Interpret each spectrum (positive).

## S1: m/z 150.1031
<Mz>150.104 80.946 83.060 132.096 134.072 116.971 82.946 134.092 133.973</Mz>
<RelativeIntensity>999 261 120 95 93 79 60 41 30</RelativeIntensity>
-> Best ion formula, uncertain: C8H12N3+. This scan alone may not settle the call. Elutes at 14.0 min.

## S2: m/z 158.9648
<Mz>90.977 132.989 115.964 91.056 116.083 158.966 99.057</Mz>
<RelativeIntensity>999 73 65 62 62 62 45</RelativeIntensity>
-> Likely salt cluster ion: C2H2O4Na3+. This scan alone may not settle the call. Elutes at 14.0 min.

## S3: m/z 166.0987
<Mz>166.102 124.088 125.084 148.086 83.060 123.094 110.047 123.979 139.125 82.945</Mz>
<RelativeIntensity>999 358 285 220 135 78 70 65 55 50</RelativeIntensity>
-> Losses from the precursor: C2H2O to 124.088, HNCO to 123.094. Low-mass fragments fit 83.060 C4H7N2+. Elutes at 14.1 min.

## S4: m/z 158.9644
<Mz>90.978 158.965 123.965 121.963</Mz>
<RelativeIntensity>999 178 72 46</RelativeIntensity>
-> Likely salt cluster ion: C2H2O4Na3+. This scan alone may not settle the call. Elutes at 14.1 min.

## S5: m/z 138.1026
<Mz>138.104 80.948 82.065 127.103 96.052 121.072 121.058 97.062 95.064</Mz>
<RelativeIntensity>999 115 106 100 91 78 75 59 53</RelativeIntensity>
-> C7H12N3+; most likely C7H11N3 as [M+H]+. No structure assigned. Elutes at 14.1 min.

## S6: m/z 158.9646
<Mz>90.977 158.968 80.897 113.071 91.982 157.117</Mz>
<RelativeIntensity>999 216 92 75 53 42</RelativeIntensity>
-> Likely inorganic or metal-containing ion. Elutes at 14.1 min.

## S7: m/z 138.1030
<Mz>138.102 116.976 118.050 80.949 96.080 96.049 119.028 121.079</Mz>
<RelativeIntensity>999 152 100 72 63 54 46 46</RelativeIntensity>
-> Best ion formula, uncertain: C7H12N3+. Elutes at 14.1 min.

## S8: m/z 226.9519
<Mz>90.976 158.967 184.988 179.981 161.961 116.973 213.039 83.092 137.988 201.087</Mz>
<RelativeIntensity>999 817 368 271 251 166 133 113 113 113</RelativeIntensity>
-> Likely inorganic or metal-containing ion. Elutes at 14.1 min.

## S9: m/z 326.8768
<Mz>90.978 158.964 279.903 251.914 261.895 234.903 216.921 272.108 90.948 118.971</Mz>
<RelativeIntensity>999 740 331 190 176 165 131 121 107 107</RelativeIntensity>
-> Likely inorganic or metal-containing ion. Elutes at 14.2 min.

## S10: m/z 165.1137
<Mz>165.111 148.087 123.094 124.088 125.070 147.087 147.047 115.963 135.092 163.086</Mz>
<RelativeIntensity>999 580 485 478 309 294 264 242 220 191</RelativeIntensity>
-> Losses from the precursor: NH3 to 148.087. Low-mass fragments fit 148.087 C8H10N3+, 135.092 C8H11N2+. Elutes at 14.2 min.

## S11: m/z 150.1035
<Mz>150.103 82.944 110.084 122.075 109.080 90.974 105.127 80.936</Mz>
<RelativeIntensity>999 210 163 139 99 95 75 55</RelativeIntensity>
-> Best ion formula, uncertain: C8H12N3+. This scan alone may not settle the call. Elutes at 14.2 min.

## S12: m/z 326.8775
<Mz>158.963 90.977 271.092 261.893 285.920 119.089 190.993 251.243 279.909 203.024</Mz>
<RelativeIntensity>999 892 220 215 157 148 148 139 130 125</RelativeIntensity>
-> Likely inorganic or metal-containing ion. Elutes at 14.2 min.

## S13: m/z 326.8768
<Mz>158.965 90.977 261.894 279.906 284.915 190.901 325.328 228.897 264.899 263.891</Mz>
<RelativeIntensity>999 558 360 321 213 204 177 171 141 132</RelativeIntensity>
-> Likely inorganic or metal-containing ion. Elutes at 14.2 min.

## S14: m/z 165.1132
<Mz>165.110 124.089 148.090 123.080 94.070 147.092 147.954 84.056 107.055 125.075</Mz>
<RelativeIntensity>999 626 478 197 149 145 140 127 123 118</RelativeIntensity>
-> Not annotated. Elutes at 14.2 min.

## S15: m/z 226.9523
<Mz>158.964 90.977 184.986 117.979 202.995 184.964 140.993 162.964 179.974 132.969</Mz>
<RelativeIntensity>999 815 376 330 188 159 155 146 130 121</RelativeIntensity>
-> Likely inorganic or metal-containing ion. Elutes at 14.3 min.

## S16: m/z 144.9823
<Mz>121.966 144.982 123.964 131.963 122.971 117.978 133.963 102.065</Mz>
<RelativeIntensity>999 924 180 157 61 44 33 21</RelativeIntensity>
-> Likely inorganic or metal-containing ion. Elutes at 14.3 min.

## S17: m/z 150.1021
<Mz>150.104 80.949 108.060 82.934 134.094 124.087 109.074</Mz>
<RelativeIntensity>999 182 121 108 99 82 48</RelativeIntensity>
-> Best ion formula, uncertain: C8H12N3+. This scan alone may not settle the call. Elutes at 14.3 min.

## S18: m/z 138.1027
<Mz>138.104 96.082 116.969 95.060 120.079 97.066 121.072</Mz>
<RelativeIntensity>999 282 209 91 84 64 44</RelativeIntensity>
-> C7H12N3+; most likely C7H11N3 as [M+H]+. No structure assigned. Elutes at 14.3 min.

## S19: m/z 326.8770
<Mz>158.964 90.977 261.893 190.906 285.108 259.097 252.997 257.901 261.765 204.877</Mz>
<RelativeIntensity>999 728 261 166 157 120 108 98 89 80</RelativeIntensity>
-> Likely inorganic or metal-containing ion. Elutes at 14.3 min.

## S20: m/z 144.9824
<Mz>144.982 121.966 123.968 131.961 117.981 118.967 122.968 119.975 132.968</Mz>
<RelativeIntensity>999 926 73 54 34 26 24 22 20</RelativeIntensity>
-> Likely inorganic or metal-containing ion. Elutes at 14.3 min.

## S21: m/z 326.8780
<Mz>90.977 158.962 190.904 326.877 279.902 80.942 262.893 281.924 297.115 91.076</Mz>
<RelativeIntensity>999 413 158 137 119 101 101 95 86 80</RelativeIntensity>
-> Likely inorganic or metal-containing ion. Elutes at 14.3 min.

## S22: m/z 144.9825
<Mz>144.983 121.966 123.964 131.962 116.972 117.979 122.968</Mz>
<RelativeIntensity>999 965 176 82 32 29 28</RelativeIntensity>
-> Likely inorganic or metal-containing ion. Elutes at 14.3 min.

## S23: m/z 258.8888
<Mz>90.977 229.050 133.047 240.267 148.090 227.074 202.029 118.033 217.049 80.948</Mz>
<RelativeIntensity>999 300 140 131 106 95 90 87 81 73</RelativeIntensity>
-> Likely salt cluster ion: CH5O4Cl2Na3K+. This scan alone may not settle the call. Elutes at 14.3 min.

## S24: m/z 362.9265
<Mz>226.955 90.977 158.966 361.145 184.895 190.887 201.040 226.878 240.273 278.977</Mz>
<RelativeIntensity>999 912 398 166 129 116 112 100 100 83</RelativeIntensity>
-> Likely inorganic or metal-containing ion. Elutes at 14.4 min.

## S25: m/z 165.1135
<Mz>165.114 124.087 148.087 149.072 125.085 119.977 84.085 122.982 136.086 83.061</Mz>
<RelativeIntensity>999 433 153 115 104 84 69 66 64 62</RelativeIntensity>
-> Best ion formula, uncertain: C8H13N4+. Elutes at 14.4 min.
Fragment ions: m/z 165.114 C8H13N4+ (precursor); m/z 148.087 C8H10N3+ loss of NH3; m/z 136.086 C7H10N3+ loss of CH3N; m/z 124.087 C6H10N3+ loss of C2H3N; m/z 83.061 C4H7N2+ loss of C4H6N2

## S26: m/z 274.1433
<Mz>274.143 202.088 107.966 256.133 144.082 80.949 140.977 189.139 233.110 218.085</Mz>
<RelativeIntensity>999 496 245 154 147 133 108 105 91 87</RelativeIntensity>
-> Best ion formula, uncertain: C16H20NO3+. This scan alone may not settle the call. Elutes at 14.4 min.

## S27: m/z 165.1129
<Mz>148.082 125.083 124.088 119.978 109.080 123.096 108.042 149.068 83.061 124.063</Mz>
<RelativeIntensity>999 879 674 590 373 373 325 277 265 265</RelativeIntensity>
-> Low-mass fragments fit 83.061 C4H7N2+. Elutes at 14.4 min.

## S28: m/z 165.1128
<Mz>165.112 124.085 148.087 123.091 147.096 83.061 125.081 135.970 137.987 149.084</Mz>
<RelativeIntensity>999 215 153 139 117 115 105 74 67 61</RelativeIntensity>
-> Possibly a dimer of the ion at 83.061. Losses from the precursor: NH3 to 148.087. Low-mass fragments fit 83.061 C4H7N2+. Elutes at 14.4 min.

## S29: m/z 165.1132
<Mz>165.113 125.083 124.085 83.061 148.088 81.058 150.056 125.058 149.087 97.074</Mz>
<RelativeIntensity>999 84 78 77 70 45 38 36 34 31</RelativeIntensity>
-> Ion formula C8H13N4+; adduct and structure open. This scan alone may not settle the call. Elutes at 14.5 min.

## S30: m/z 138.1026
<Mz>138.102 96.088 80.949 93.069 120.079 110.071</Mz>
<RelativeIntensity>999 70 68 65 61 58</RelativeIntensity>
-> Ion formula C7H12N3+; adduct and structure open. This scan alone may not settle the call. Elutes at 14.5 min.

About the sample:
Sample origin: Citrus sinensis
Mass spectrometer: maXis 4G
Preparation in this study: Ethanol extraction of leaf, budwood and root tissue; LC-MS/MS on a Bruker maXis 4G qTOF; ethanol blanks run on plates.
Sample: disease rating: 3; setting: orchard grove; material: Leaf; strain: Valencia scion; genotype: rootstock Swingle; extract: ethanol
Study: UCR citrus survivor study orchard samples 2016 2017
